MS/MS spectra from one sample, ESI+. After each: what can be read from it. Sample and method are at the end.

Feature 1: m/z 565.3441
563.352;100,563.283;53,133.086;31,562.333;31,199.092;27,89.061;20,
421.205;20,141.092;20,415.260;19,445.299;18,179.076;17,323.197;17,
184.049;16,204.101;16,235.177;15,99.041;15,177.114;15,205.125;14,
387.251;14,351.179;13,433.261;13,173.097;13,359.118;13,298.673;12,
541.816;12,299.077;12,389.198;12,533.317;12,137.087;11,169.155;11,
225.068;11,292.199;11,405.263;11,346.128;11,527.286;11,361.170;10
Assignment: Losses from the precursor: CH4O to 533.317. Fragments with one fitting formula: 133.086 C6H13O3+. Often a marker: 133.086 (polyethylene glycol unit); isomers are possible. RT 256 s.

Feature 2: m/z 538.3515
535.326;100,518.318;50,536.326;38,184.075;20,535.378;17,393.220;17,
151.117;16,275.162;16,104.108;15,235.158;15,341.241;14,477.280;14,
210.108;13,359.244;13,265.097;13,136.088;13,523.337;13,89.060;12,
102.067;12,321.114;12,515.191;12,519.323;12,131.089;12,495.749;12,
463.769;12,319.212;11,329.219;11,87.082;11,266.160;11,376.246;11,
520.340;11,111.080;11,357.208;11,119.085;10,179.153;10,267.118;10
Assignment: Losses from the precursor: H2O to 520.340. Fragments with one fitting formula: 119.085 C9H11+, 111.080 C7H11O+, 104.108 C5H14NO+, 89.060 C4H9O2+. Often a marker: 104.108 (choline); isomers are possible. RT 286 s.

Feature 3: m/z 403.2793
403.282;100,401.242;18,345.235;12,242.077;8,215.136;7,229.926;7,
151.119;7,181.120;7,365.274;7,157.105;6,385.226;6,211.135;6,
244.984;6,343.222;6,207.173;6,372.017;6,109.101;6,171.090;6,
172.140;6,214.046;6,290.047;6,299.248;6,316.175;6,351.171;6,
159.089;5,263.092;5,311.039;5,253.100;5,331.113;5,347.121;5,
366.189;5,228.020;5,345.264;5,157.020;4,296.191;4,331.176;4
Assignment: Fragments with one fitting formula: 109.101 C8H13+. RT 295 s.

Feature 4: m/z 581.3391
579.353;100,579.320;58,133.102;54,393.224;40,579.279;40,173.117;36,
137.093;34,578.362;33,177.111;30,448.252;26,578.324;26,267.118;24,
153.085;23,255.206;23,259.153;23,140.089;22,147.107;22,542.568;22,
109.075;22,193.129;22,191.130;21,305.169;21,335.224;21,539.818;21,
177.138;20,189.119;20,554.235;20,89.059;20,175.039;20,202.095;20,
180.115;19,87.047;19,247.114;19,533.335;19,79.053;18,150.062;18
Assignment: Losses from the precursor: CH4S to 533.335. Fragments with one fitting formula: 173.117 C9H17O3+, 89.059 C4H9O2+, 79.053 C6H7+. Often a marker: 89.059 (polyethylene glycol unit); isomers are possible. RT 317 s.

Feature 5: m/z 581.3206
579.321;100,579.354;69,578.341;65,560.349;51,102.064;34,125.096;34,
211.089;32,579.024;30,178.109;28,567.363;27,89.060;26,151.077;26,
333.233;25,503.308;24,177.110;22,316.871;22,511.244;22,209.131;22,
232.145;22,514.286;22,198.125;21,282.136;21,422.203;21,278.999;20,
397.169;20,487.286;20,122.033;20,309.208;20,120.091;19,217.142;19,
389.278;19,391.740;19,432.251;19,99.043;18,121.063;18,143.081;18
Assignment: Fragments with one fitting formula: 143.081 C6H11N2O2+, 125.096 C8H13O+, 89.060 C4H9O2+. Often a marker: 89.060 (polyethylene glycol unit); isomers are possible. RT 318 s.
